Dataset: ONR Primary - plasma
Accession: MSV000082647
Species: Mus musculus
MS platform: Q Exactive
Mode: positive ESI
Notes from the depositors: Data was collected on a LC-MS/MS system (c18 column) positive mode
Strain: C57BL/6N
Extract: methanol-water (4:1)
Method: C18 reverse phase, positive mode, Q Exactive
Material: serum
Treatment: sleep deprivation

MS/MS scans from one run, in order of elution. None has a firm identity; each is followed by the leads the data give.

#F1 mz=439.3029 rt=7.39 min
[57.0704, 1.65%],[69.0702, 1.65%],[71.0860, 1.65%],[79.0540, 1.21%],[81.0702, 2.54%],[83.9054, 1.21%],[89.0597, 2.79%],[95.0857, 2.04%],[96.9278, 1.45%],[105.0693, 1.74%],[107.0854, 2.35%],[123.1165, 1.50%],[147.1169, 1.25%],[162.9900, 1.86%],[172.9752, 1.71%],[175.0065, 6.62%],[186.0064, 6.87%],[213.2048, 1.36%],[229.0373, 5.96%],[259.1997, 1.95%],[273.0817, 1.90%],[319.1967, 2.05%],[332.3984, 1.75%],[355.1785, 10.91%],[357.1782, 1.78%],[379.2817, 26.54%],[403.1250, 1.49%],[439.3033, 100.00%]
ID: Ion C23H44NaO6+, likely [M+Na]+ of C23H44O6; structure open.

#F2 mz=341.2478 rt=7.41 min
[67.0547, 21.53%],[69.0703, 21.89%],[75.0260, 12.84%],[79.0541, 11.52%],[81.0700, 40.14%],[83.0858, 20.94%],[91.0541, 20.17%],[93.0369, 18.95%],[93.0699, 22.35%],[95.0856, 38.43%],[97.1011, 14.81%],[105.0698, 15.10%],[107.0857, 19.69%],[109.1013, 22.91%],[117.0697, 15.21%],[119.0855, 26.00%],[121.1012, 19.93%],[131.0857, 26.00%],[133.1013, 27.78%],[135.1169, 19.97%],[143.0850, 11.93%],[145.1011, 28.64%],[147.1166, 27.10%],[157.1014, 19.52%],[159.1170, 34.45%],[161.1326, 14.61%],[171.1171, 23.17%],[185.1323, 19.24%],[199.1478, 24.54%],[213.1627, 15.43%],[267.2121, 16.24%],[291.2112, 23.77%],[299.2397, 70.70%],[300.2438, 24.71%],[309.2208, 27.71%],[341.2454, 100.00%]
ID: Precursor loses CH4O to 309.2208. Low-mass fragments fit 171.1171 C13H15+, 161.1326 C12H17+, 159.1170 C12H15+, 157.1014 C12H13+, 147.1166 C11H15+, 145.1011 C11H13+, 143.0850 C11H11+, 135.1169 C10H15+, 133.1013 C10H13+, 131.0857 C10H11+, 121.1012 C9H13+, 119.0855 C9H11+, 117.0697 C9H9+, 109.1013 C8H13+, 107.0857 C8H11+, 105.0698 C8H9+, 97.1011 C7H13+, 95.0856 C7H11+, 93.0699 C7H9+, 91.0541 C7H7+, 83.0858 C6H11+, 81.0700 C6H9+, 79.0541 C6H7+, 69.0703 C5H9+, 67.0547 C5H7+. Commonly read as 91.0541 (benzyl or tropylium), though other structures fit.

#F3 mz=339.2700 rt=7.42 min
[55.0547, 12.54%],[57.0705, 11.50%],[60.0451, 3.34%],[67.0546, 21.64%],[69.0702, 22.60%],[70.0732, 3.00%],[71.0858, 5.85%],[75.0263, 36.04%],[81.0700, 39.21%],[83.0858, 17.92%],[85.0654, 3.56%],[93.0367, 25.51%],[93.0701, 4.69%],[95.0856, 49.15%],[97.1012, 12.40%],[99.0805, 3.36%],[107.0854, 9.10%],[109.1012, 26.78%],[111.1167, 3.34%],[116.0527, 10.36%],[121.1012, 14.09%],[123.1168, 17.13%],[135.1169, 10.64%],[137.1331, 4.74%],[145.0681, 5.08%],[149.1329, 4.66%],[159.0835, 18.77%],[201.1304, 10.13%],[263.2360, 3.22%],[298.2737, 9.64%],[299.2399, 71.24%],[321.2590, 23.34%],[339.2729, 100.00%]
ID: Precursor loses H2O to 321.2590. Low-mass fragments fit 149.1329 C11H17+, 137.1331 C10H17+, 135.1169 C10H15+, 123.1168 C9H15+, 121.1012 C9H13+, 109.1012 C8H13+, 107.0854 C8H11+, 97.1012 C7H13+, 95.0856 C7H11+, 93.0701 C7H9+, 83.0858 C6H11+, 81.0700 C6H9+, 71.0858 C5H11+, 69.0702 C5H9+, 67.0546 C5H7+, 57.0705 C4H9+, 55.0547 C4H7+.

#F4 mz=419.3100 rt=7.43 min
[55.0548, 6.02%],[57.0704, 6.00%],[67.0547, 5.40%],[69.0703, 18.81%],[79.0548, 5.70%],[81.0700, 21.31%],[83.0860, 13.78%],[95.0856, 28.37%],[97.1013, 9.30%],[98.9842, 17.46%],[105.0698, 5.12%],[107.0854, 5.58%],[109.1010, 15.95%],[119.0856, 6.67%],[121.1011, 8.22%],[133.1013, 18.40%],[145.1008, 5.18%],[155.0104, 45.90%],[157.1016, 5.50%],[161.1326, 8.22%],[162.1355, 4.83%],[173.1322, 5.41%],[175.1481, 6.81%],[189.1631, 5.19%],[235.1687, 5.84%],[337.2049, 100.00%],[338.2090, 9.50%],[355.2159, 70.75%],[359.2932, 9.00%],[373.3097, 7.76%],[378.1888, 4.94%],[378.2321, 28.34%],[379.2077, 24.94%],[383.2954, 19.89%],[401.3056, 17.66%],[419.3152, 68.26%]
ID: Low-mass fragments fit 173.1322 C13H17+, 161.1326 C12H17+, 157.1016 C12H13+, 145.1008 C11H13+, 133.1013 C10H13+, 121.1011 C9H13+, 119.0856 C9H11+, 109.1010 C8H13+, 107.0854 C8H11+, 105.0698 C8H9+, 97.1013 C7H13+, 95.0856 C7H11+, 83.0860 C6H11+, 81.0700 C6H9+, 79.0548 C6H7+, 69.0703 C5H9+, 67.0547 C5H7+, 57.0704 C4H9+, 55.0548 C4H7+.

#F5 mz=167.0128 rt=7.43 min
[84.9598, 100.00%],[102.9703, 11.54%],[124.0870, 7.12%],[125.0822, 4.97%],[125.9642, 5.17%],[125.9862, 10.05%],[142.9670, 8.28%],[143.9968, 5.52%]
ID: Likely inorganic or metal-containing ion. Estimated probability 0.80.

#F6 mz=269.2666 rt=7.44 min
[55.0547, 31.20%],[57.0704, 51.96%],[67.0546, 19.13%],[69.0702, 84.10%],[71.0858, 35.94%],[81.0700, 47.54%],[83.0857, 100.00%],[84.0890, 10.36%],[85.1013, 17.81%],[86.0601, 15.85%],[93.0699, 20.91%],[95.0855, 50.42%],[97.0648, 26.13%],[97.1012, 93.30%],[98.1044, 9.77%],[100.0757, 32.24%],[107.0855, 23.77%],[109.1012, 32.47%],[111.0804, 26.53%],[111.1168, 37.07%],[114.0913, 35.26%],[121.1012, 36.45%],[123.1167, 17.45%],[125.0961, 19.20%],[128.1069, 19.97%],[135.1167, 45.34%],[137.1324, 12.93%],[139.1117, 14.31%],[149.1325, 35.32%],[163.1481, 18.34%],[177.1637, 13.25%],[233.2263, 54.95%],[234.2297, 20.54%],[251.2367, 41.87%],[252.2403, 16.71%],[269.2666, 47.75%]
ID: Ion formula C17H34NO+; adduct and structure open. What was isolated is the M+1 isotope of that ion. Estimated probability 0.98.

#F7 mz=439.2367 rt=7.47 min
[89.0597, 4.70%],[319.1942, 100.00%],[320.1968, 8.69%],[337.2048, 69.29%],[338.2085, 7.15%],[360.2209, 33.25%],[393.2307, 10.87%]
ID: Candidate ion formulas, none certain: C21H35N4O4S+ (94% of fragment height). Precursor loses CH2O2 to 393.2307.

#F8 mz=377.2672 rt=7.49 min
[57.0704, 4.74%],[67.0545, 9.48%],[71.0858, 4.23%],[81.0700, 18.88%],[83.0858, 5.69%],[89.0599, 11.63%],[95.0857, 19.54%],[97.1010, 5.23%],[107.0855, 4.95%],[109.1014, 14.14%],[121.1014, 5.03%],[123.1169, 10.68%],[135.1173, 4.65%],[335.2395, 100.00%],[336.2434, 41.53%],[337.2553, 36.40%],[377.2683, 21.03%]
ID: Best ion formula, uncertain: C21H38NaO4+. Another ion of the same compound would help confirm this. Some main peaks are unassigned, so the spectrum may be mixed.

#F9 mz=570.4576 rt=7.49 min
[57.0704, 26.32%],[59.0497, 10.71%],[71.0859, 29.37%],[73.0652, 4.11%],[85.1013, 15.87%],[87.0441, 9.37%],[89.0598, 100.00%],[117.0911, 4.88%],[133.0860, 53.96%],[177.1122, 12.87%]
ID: Tentatively CCCCCCCCCCCCCOCCOCCOCCOCCOCCOCCOCCOCCO or a related isomer (C29H60O9, [M+NH4]+). Likely class: Organooxygen compounds. Estimated probability 0.54.
Candidates for C29H60O9 [M+NH4]+, with the chance of each: 54% CCCCCCCCCCCCCOCCOCCOCCOCCOCCOCCOCCOCCO; 5% CC(C)CCCCCCCCCCOCCOCCOCCOCCOCCOCCOCCOCCO; 4% CCCCCCCCCCCC(C)OCCOCCOCCOCCOCCOCCOCCOCCO; 37% other
Assigned peaks: 177.1122 C8H17O4+; 133.0860 C6H13O3+; 117.0911 C6H13O2+; 89.0598 C4H9O2+; 87.0441 C4H7O2+; 85.1013 C6H13+; 73.0652 C4H9O+; 71.0859 C5H11+; 59.0497 C3H7O+; 57.0704 C4H9+

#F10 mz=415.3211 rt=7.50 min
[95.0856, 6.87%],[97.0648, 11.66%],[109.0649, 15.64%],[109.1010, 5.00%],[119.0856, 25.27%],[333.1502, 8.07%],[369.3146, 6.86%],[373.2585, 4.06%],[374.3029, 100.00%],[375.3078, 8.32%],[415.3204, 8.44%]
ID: Best ion formula, uncertain: C27H43O3+. Some main peaks are unassigned, so the spectrum may be mixed.

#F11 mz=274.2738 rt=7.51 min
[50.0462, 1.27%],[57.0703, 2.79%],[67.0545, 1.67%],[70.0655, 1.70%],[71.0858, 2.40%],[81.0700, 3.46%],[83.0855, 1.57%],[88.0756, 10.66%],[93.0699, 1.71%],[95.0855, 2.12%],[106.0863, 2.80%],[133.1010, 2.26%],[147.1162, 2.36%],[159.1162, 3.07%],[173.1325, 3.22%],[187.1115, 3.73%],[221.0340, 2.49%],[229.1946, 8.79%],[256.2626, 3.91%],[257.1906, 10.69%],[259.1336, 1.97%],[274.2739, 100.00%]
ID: Ion C16H36NO2+, likely [M+H]+ of C16H35NO2; structure open.

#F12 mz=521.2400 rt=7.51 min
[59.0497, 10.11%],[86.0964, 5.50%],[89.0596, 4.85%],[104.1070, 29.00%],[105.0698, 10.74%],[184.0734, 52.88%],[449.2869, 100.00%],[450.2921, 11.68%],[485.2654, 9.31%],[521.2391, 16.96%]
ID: Low-mass fragments fit 105.0698 C8H9+, 104.1070 C5H14NO+, 86.0964 C5H12N+, 59.0497 C3H7O+. Commonly read as 104.1070 (choline), though other structures fit.

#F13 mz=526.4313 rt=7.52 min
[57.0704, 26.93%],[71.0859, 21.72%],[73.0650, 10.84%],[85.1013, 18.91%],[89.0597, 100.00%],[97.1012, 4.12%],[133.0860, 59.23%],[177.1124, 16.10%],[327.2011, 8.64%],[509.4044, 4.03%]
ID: Tentatively CCCCCCCCCCCCCOCCOCCOCCOCCOCCOCCOCCO or a related isomer (C27H56O8, [M+NH4]+). Likely class: Organooxygen compounds. Estimated probability 0.69.
Candidates for C27H56O8 [M+NH4]+, with the chance of each: 69% CCCCCCCCCCCCCOCCOCCOCCOCCOCCOCCOCCO; 4% CC(C)CCCCCCCCCCOCCOCCOCCOCCOCCOCCOCCO; 27% other
Assigned peaks: 509.4044 C27H57O8+ (NH3 lost); 327.2011 C14H31O8+; 97.1012 C7H13+; 85.1013 C6H13+; 73.0650 C4H9O+; 71.0859 C5H11+; 57.0704 C4H9+

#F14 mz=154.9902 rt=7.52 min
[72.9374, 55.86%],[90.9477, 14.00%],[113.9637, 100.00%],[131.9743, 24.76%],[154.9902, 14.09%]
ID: Likely inorganic or metal-containing ion. Estimated probability 0.80.

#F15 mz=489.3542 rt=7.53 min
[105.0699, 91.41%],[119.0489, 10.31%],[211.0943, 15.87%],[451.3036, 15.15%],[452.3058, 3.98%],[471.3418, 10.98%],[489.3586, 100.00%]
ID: Candidate ion formulas, none certain: C25H49N2O7+ (56% of fragment height); C28H50NaO5+ (54% of fragment height). Low-mass fragments fit 105.0699 C8H9+.

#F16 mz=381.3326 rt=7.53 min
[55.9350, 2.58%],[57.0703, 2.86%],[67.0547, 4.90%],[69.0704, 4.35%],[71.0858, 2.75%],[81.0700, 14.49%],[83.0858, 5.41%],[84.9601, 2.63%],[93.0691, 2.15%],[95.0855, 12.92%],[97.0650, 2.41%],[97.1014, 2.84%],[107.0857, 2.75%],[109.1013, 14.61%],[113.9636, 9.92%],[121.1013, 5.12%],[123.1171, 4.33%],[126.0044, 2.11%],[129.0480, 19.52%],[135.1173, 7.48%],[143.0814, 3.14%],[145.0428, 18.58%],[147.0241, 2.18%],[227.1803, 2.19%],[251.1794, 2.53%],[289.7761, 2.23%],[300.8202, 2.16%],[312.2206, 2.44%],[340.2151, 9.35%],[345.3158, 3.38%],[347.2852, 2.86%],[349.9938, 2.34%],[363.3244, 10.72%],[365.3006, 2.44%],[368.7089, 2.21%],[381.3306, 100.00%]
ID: Low-mass fragments fit 143.0814 C6H11N2O2+, 135.1173 C10H15+, 123.1171 C9H15+, 121.1013 C9H13+, 109.1013 C8H13+, 107.0857 C8H11+, 97.1014 C7H13+, 97.0650 C6H9O+, 95.0855 C7H11+, 83.0858 C6H11+, 81.0700 C6H9+, 71.0858 C5H11+, 69.0704 C5H9+, 67.0547 C5H7+, 57.0703 C4H9+.
